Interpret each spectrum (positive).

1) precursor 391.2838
MAJOR:
309.259	355.263 [C24H35O2+ (2 H2O lost)]	373.272 [C24H37O3+ (H2O lost)]	374.279 [C24H38O3+•]	391.283 [C24H39O4+ (precursor)]
MINOR:
107.084 [C8H11+]	145.099	149.128	161.132 [C12H17+]	173.134	185.130	199.149	215.181	241.190	247.163	310.262	337.257	356.266
Annotation?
The ion is C24H39O4+. A better scan would help confirm this. tR 5.2 min.
Ranked candidates for C24H38O4 [M+H]+: 12-Ketolithocholic acid, CC(CCC(=O)O)C1CCC2C3CCC4CC(O)CCC4(C)C3CC(=O)C12C: 15% | 3beta-Hydroxy-11-oxo-5beta-cholan-24-oic Acid, CC(CCC(=O)O)C1CCC2C3CCC4CC(O)CCC4(C)C3C(=O)CC12C: 6% | 3a,7k-chenodeoxy-cholic-acid, CC(CCC(=O)O)C1CCC2C3C(=O)CC4CC(O)CCC4(C)C3CCC12C: 5% | 12alpha-hydroxy-3-oxo-5beta-cholan-24-oate, CC(CCC(=O)O)C1CCC2C3CCC4CC(=O)CCC4(C)C3CC(O)C12C: 3% | something else: 71%

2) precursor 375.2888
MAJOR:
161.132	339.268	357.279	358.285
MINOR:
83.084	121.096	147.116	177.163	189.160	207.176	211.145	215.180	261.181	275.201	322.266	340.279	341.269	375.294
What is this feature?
The ion is C24H39O3+. tR 5.1 min.

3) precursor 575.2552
MAJOR:
133.086	250.103	440.222	441.228	466.204 [C30H27FN2O2+•]	575.255 [C33H36FN2O6+ (precursor)]
MINOR:
80.054	89.058	102.070	131.071	146.094	155.099	168.105 [C9H13FN2+•]	177.112	221.141	276.117 [C19H15FN+]	292.148 [C20H19FN+]	422.211
Best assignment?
Tentatively CC(C)c1c(C(=O)Nc2cccc(O)c2)c(-c2ccccc2)c(-c2ccc(F)cc2)n1CCC(O)CC(O)CC(=O)O or a related isomer (C33H35FN2O6, [M+H]+). Class: Pyrroles. A better scan would help confirm this. tR 5.2 min.
Ranked candidates for C33H35FN2O6 [M+H]+: para-Hydroxyatorvastatin, CC(C)c1c(C(=O)Nc2ccc(O)cc2)c(-c2ccccc2)c(-c2ccc(F)cc2)n1CCC(O)CC(O)CC(=O)O: 24% | ortho-Hydroxyatorvastatin, CC(C)c1c(C(=O)Nc2ccccc2O)c(-c2ccccc2)c(-c2ccc(F)cc2)n1CCC(O)CC(O)CC(=O)O: 23% | CC(C)c1c(C(=O)Nc2cccc(O)c2)c(-c2ccccc2)c(-c2ccc(F)cc2)n1CCC(O)CC(O)CC(=O)O: 5% | something else: 48%

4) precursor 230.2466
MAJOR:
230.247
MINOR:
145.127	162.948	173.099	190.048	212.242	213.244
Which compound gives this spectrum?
Tentative composition C14H32NO+. A better scan would help confirm this. tR 5.0 min.

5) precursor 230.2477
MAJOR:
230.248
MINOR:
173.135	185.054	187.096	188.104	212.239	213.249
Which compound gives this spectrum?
Tentative composition C14H32NO+. tR 5.0 min.

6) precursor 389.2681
MAJOR:
325.250 [C23H33O+ (CH2O2 + H2O lost)]	371.255 [C24H35O3+ (H2O lost)]	372.259
MINOR:
143.082	145.101 [C11H13+]	147.116 [C11H15+]	165.127	199.150	200.151	215.178 [C16H23+]	245.153	277.196	326.252	335.235 [C24H31O+ (3 H2O lost)]	353.246 [C24H33O2+ (2 H2O lost)]	354.262	355.264	389.271
Annotation?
Tentatively 3,12-Diketocholanic acid, CC(CCC(=O)O)C1CCC2C3CCC4CC(=O)CCC4(C)C3CC(=O)C12C or a related isomer (C24H36O4, [M+H]+). Class: Steroids and steroid derivatives. tR 5.2 min.
Ranked candidates for C24H36O4 [M+H]+: 3,12-Diketocholanic acid, CC(CCC(=O)O)C1CCC2C3CCC4CC(=O)CCC4(C)C3CC(=O)C12C: 32% | 7,12-Dioxo-5beta-cholan-24-oic acid, CC(CCC(=O)O)C1CCC2C3C(=O)CC4CCCCC4(C)C3CC(=O)C12C: 5% | something else: 63%

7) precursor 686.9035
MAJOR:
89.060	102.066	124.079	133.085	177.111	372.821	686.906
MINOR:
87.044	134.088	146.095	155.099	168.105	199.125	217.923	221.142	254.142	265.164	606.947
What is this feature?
Low-mass fragments fit 89.060 C4H9O2+, 87.044 C4H7O2+. Possible markers: 89.060 (polyethylene glycol unit). tR 5.0 min.

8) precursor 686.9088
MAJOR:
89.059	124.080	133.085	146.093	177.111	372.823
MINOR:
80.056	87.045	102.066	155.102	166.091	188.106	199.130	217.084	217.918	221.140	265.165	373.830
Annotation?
Low-mass fragments fit 89.059 C4H9O2+. Possible markers: 89.059 (polyethylene glycol unit). tR 5.0 min.

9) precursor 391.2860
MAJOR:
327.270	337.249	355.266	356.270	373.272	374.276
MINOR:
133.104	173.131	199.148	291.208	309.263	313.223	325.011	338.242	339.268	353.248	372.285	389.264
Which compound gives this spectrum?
Ion C24H39O4+, likely [M+H]+ of C24H38O4; structure open. tR 5.0 min.

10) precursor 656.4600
MAJOR:
89.058	131.069 [C6H11O3+]	133.086 [C6H13O3+]	203.126 [C10H19O4+]	343.132	357.148
MINOR:
80.055	86.097	102.067	159.046	177.112	204.139	221.139 [C13H19NO2+•]	287.143	339.198 [C15H31O8+]	358.148 [C16H24NO8+]	437.194	617.174
Annotation?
Tentative composition C32H66NO12+. The call may need more than this one scan. tR 5.3 min.
Ranked candidates for C32H62O12 [M+NH4]+: CCCCCCCC(=O)OCCOCCOCCOCCOCCOCCOCCOCCOCCOC(=O)CCCCC: 22% | CCCCCC(=O)OCCOCCOCCOCCOCCOCCOCCOCCOCCOC(=O)C(CC)CCCC: 9% | something else: 69%

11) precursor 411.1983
MAJOR:
411.197 [C19H32NaO8+ (precursor)]
MINOR:
83.083	107.085 [C8H11+]	119.084	121.100 [C9H13+]	127.069	149.132 [C11H17+]	232.919	291.153	292.147	299.197 [C18H28NaO2+]	327.950	329.214	351.177	352.177	365.129	405.164	409.221
Annotation?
Tentative composition C19H32NaO8+. tR 5.3 min.

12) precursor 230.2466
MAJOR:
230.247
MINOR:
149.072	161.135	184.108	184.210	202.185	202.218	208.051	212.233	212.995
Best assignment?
The ion is C14H32NO+. A better scan would help confirm this. tR 5.2 min.

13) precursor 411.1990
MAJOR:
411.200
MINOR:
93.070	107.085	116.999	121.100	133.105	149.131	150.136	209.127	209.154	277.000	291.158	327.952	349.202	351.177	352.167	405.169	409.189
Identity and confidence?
Mass differences fit C2H4O2 to 351.177. Low-mass fragments fit 149.131 C11H17+, 121.100 C9H13+, 107.085 C8H11+, 93.070 C7H9+. tR 5.3 min.

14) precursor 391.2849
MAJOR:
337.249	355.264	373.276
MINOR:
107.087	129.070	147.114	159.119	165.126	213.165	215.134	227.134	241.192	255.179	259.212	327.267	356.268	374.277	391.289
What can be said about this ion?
The ion is C24H39O4+. A better scan would help confirm this. tR 5.1 min.

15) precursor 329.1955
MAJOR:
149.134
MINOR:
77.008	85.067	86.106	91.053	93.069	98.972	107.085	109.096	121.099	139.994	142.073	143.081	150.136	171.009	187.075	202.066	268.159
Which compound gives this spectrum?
The ion is C17H29O6+. A better scan would help confirm this. Much of the strong signal is not assigned to this ion. tR 5.3 min.

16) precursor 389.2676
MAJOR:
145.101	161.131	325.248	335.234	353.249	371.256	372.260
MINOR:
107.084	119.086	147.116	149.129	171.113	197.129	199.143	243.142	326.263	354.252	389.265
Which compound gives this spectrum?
The ion is C24H37O4+. tR 5.2 min.

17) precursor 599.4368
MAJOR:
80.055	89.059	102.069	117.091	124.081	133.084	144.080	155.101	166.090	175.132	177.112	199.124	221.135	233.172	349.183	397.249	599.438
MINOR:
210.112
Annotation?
The ion is C30H63O11+. A better scan would help confirm this. Much of the strong signal is not assigned to this ion. tR 5.1 min.

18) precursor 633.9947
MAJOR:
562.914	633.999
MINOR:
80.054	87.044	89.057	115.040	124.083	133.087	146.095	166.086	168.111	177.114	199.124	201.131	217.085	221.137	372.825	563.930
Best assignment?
Low-mass fragments fit 166.086 C9H12NO2+, 146.095 C10H12N+, 87.044 C4H7O2+. tR 5.2 min.

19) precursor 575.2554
MAJOR:
133.085	440.221	466.204 [C30H27FN2O2+•]	575.256 [C33H36FN2O6+ (precursor)]
MINOR:
89.059	146.095 [C10H12N+]	155.100	168.107	177.112	250.101 [C17H13FN+]	265.163 [C12H25O6+]	276.119	292.149 [C20H19FN+]	320.149	362.154 [C23H21FNO2+]	441.226	442.234	467.206
Best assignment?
Tentatively CC(C)c1c(C(=O)Nc2cccc(O)c2)c(-c2ccccc2)c(-c2ccc(F)cc2)n1CCC(O)CC(O)CC(=O)O or a related isomer (C33H35FN2O6, [M+H]+). Class: Pyrroles. A better scan would help confirm this. tR 5.2 min.
Ranked candidates for C33H35FN2O6 [M+H]+: para-Hydroxyatorvastatin, CC(C)c1c(C(=O)Nc2ccc(O)cc2)c(-c2ccccc2)c(-c2ccc(F)cc2)n1CCC(O)CC(O)CC(=O)O: 24% | ortho-Hydroxyatorvastatin, CC(C)c1c(C(=O)Nc2ccccc2O)c(-c2ccccc2)c(-c2ccc(F)cc2)n1CCC(O)CC(O)CC(=O)O: 23% | CC(C)c1c(C(=O)Nc2cccc(O)c2)c(-c2ccccc2)c(-c2ccc(F)cc2)n1CCC(O)CC(O)CC(=O)O: 5% | something else: 48%

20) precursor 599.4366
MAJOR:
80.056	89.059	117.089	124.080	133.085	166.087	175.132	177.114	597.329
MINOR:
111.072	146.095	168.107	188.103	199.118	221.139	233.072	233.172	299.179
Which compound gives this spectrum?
The ion is C30H63O11+. A better scan would help confirm this. tR 5.1 min.

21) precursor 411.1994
MAJOR:
411.200 [C19H32NaO8+ (precursor)]
MINOR:
81.070	83.013 [C4H3O2+]	107.086 [C8H11+]	119.084 [C9H11+]	149.132 [C11H17+]	150.135	191.114	204.093 [C16H12+•]	291.154 [C15H24NaO4+]	298.206	349.195 [C18H30NaO5+ (CH2O3 lost)]	351.178	351.218	352.182	382.821	405.160	409.220
Which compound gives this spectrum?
Tentative composition C19H32NaO8+. tR 5.3 min.

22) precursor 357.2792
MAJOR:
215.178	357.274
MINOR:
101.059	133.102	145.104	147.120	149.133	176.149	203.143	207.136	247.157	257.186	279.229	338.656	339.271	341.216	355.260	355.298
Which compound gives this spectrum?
Unknown. tR 5.2 min.

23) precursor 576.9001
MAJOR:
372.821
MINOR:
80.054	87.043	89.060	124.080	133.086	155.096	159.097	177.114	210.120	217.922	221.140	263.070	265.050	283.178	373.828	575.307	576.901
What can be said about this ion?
Low-mass fragments fit 133.086 C6H13O3+, 89.060 C4H9O2+, 87.043 C4H7O2+. Possible markers: 133.086 (polyethylene glycol unit). tR 5.1 min.

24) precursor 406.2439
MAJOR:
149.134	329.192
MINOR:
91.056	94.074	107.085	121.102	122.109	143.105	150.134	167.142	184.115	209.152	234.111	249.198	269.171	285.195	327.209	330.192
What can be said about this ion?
Tentative composition C19H36NO8+. A better scan would help confirm this. tR 5.3 min.

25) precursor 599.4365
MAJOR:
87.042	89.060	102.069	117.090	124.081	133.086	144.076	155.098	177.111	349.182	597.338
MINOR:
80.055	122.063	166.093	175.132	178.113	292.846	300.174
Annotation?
Ion C30H63O11+, likely [M+H]+ of C30H62O11; structure open. tR 5.0 min.

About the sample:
Source: Homo sapiens
MS platform: maXis impact HD
Method: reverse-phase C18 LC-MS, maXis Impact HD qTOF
Extract: 90% ethanol-water
Material: stool (fecal swab)
Data set: American Gut Phase 1 - Metabolomics
Accession: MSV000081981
